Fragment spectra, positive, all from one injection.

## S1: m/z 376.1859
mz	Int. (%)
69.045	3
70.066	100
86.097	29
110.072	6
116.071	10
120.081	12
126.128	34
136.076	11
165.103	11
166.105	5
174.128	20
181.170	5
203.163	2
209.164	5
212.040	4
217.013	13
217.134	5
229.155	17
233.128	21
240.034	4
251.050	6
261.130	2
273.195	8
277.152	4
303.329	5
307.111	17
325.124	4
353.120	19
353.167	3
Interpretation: Fragments with one fitting formula: 165.103 C9H13N2O+, 136.076 C8H10NO+, 126.128 C8H16N+, 120.081 C8H10N+, 116.071 C5H10NO2+, 110.072 C5H8N3+, 86.097 C5H12N+, 70.066 C4H8N+. Elutes at 2.3 min.

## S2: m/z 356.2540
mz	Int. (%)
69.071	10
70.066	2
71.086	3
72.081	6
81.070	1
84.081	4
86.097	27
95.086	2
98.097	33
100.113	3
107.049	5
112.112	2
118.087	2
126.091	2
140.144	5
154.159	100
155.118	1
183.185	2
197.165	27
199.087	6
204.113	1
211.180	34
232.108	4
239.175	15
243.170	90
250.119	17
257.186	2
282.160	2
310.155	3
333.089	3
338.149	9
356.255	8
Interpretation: C18H34N3O4+; most likely C18H33N3O4 as [M+H]+. No structure assigned. Likely class: Carboxylic acids and derivatives. Elutes at 2.3 min.
Assigned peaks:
- 356.255 precursor
- 243.170 C12H23N2O3+
- 239.175 C13H23N2O2+
- 211.180 C12H23N2O+
- 197.165 C11H21N2O+
- 154.159 C10H20N+
- 140.144 C9H18N+
- 107.049 C7H7O+
- 98.097 C6H12N+
- 86.097 C5H12N+
- 72.081 C4H10N+
- 69.071 C5H9+

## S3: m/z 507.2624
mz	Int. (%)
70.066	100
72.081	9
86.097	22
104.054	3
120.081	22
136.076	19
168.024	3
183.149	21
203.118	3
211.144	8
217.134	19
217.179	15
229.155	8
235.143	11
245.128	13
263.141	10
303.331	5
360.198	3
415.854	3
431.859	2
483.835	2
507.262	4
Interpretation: C25H39N4O5S+; most likely C25H38N4O5S as [M+H]+. No structure assigned. Elutes at 2.3 min.
Ranked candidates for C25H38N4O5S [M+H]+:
- 15% CCC(C)C(NC(=O)C1CCCN1C(=O)C(N)CCSC)C(=O)NC(Cc1ccccc1)C(=O)O (in silico)
- 85% not listed
Assigned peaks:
- 507.262 precursor
- 263.141 C14H19N2O3+
- 229.155 C11H21N2O3+
- 217.134 C13H17N2O+
- 211.144 C11H19N2O2+
- 183.149 C10H19N2O+
- 136.076 C8H10NO+
- 120.081 C8H10N+
- 86.097 C5H12N+
- 72.081 C4H10N+
- 70.066 C4H8N+

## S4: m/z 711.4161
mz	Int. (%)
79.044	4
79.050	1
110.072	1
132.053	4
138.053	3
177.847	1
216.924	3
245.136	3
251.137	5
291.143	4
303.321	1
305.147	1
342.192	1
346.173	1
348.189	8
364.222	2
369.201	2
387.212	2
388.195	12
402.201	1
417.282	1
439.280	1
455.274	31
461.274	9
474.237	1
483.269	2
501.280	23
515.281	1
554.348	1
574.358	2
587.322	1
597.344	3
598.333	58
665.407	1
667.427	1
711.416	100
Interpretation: C34H56N8NaO7+; most likely C34H56N8O7 as [M+Na]+. No structure assigned. Elutes at 2.3 min.
Ranked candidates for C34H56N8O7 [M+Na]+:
- 27% CC(C)CC(NC(=O)C1CCCN1C(=O)C(CC(C)C)NC(=O)C1CCCN1C(=O)C(CC(C)C)NC(=O)C(N)Cc1cnc[nH]1)C(=O)O
- 73% not listed
Assigned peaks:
- 711.416 precursor
- 598.333 C28H45N7NaO6+
- 388.195 C14H26N7O6+
- 348.189 C13H26N5O6+
- 132.053 C5H7N3Na+

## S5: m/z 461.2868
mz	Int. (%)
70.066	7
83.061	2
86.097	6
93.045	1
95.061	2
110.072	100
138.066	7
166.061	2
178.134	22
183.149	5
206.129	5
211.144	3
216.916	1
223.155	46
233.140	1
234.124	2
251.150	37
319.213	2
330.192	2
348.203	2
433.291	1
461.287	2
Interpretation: Fragments with one fitting formula: 138.066 C6H8N3O+, 110.072 C5H8N3+, 86.097 C5H12N+, 70.066 C4H8N+. Elutes at 2.3 min.

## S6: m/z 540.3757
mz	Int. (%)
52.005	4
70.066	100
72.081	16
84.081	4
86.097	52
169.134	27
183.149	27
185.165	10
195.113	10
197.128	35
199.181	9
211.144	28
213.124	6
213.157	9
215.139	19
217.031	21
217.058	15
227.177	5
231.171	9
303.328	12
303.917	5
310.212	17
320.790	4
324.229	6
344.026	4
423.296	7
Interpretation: C27H50N5O6+; most likely C27H49N5O6 as [M+H]+. No structure assigned. Elutes at 2.3 min.
Ranked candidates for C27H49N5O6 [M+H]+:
- 11% CCC(C)C(NC(=O)C(NC(=O)C1CCCN1)C(C)C)C(=O)NC(C(=O)NC(C(=O)O)C(C)C)C(C)CC (in silico)
- 4% CCC(C)C(NC(=O)C(CC(C)C)NC(=O)C(N)C(C)C)C(=O)NC(C(=O)N1CCCC1C(=O)O)C(C)C
- 85% not listed
Assigned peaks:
- 324.229 C17H30N3O3+
- 231.171 C11H23N2O3+
- 227.177 C12H23N2O2+
- 217.058 C6H9N4O5+
- 215.139 C10H19N2O3+
- 213.124 C10H17N2O3+
- 211.144 C11H19N2O2+
- 199.181 C11H23N2O+
- 197.128 C10H17N2O2+
- 195.113 C10H15N2O2+
- 185.165 C10H21N2O+
- 183.149 C10H19N2O+
- 169.134 C9H17N2O+
- 86.097 C5H12N+
- 84.081 C5H10N+
- 72.081 C4H10N+
- 70.066 C4H8N+

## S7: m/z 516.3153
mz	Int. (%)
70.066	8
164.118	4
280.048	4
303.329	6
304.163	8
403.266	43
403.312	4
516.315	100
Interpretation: Ion formula probably C25H43N5NaO5+. This ion alone may not settle the call. Elutes at 2.3 min.

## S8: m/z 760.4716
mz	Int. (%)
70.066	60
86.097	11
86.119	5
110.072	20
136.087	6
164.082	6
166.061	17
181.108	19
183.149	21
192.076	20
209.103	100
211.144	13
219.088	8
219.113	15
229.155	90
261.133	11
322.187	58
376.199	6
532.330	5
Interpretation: C37H62N9O8+; most likely C37H61N9O8 as [M+H]+. No structure assigned. A better scan would help confirm this. Elutes at 2.3 min.
Assigned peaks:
- 532.330 C30H46NO7+
- 322.187 C14H28NO7+
- 229.155 C11H21N2O3+
- 219.113 C12H15N2O2+
- 211.144 C9H17N5O+•
- 192.076 C9H10N3O2+
- 183.149 C10H19N2O+
- 166.061 C7H8N3O2+
- 164.082 C8H10N3O+
- 136.087 C7H10N3+
- 110.072 C5H8N3+
- 86.097 C5H12N+
- 70.066 C4H8N+

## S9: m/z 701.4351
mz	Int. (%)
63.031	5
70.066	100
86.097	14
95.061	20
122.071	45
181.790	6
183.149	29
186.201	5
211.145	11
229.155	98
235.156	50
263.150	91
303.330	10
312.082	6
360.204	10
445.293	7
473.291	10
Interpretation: C35H57N8O7+; most likely C35H56N8O7 as [M+H]+. No structure assigned. Elutes at 2.3 min.
Assigned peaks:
- 473.291 C28H41O6+
- 360.204 C18H26N5O3+
- 235.156 C12H19N4O+
- 229.155 C11H21N2O3+
- 211.145 C11H19N2O2+
- 183.149 C10H19N2O+
- 122.071 C6H8N3+
- 95.061 C5H7N2+
- 86.097 C5H12N+
- 70.066 C4H8N+

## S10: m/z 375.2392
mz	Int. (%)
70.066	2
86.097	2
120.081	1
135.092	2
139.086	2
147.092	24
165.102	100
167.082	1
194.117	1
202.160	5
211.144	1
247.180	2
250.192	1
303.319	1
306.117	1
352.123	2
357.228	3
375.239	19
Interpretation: Formula candidates: C20H31N4O3+ (score 0.88, explains 73%). If right, neutral C20H30N4O3, [M+H]+. If C20H31N4O3+: peaks explained: 202.160 C14H20N+, 165.102 C9H13N2O+, 147.092 C9H11N2+. Elutes at 2.4 min.

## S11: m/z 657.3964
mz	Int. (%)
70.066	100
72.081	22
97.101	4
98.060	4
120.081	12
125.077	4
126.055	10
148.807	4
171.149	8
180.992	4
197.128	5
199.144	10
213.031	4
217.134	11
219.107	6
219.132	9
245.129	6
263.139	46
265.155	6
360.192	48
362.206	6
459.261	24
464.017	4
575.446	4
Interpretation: [M+H]+ of C34H52N6O7; a weak lead is CC(C)C(N)C(=O)NC(C(=O)NC(C(=O)N1CCCC1C(=O)N1CCCC1C(=O)NC(Cc1ccccc1)C(=O)O)C(C)C)C(C)C or something close to it. Elutes at 2.4 min.
Ranked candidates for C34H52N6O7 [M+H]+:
- 64% CC(C)C(N)C(=O)NC(C(=O)NC(C(=O)N1CCCC1C(=O)N1CCCC1C(=O)NC(Cc1ccccc1)C(=O)O)C(C)C)C(C)C
- 36% not listed
Assigned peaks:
- 459.261 C24H35N4O5+
- 360.192 C19H26N3O4+
- 265.155 C14H21N2O3+
- 263.139 C14H19N2O3+
- 245.129 C14H17N2O2+
- 217.134 C13H17N2O+
- 199.144 C10H19N2O2+
- 197.128 C10H17N2O2+
- 171.149 C9H19N2O+
- 126.055 C6H8NO2+
- 120.081 C8H10N+
- 98.060 C5H8NO+
- 72.081 C4H10N+
- 70.066 C4H8N+

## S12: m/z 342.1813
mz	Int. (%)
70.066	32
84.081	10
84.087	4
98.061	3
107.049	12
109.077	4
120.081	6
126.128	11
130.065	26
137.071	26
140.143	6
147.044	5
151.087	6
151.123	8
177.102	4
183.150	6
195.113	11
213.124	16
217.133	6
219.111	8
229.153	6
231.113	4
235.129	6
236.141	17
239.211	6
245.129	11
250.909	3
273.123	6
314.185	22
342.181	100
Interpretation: Ion formula probably C19H24N3O3+. Elutes at 2.4 min.
Assigned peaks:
- 342.181 precursor
- 273.123 C15H17N2O3+
- 245.129 C14H17N2O2+
- 236.141 C12H18N3O2+
- 231.113 C13H15N2O2+
- 217.133 C13H17N2O+
- 213.124 C10H17N2O3+
- 195.113 C10H15N2O2+
- 183.150 C10H19N2O+
- 177.102 C10H13N2O+
- 151.123 C9H15N2+
- 151.087 C8H11N2O+
- 147.044 C9H7O2+
- 140.143 C9H18N+
- 137.071 C7H9N2O+
- 130.065 C9H8N+
- 126.128 C8H16N+
- 120.081 C8H10N+
- 109.077 C6H9N2+
- 107.049 C7H7O+
- 98.061 C5H8NO+
- 84.081 C5H10N+
- 70.066 C4H8N+

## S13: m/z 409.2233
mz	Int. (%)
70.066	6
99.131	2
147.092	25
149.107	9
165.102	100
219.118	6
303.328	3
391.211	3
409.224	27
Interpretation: C23H29N4O3+; most likely C23H28N4O3 as [M+H]+. No structure assigned. Elutes at 2.4 min.
Ranked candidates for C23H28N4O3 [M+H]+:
- 8% Cc1c(C2CCC(=O)NC2=O)cccc1N1CCN(c2ccc(C)n(C)c2=O)CC1
- 3% O=C(NCc1cccnc1N1CCOCC1)C(c1ccccc1)N1CCCCC1=O
- 89% not listed
Assigned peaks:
- 409.224 precursor
- 219.118 C17H15+
- 165.102 C9H13N2O+
- 149.107 C9H13N2+
- 147.092 C9H11N2+
- 70.066 C4H8N+

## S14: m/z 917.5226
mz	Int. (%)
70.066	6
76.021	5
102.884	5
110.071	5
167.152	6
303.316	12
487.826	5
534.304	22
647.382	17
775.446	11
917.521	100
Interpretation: Fragments with one fitting formula: 110.071 C5H8N3+, 70.066 C4H8N+. Elutes at 2.4 min.

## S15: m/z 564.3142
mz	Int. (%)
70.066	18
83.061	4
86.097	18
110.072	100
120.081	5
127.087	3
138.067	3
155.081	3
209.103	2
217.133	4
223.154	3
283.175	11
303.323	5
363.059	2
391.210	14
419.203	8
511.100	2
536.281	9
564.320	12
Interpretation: Fragments with one fitting formula: 110.072 C5H8N3+, 86.097 C5H12N+, 70.066 C4H8N+. Elutes at 2.4 min.

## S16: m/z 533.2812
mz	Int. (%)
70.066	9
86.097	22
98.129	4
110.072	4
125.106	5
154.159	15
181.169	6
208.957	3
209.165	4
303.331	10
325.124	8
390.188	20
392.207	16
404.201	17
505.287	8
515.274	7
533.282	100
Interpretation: Mass differences fit CO to 505.287. Fragments with one fitting formula: 154.159 C10H20N+, 110.072 C5H8N3+, 86.097 C5H12N+, 70.066 C4H8N+. Elutes at 2.4 min.

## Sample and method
Sample origin: Staphylococcus
Mass spectrometer: Q Exactive HF
Preparation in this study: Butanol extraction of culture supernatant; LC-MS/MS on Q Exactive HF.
Medium: TSB
Dataset: Staphylococcus epidermidis antimicrobial peptides and heterologous BGC knockout
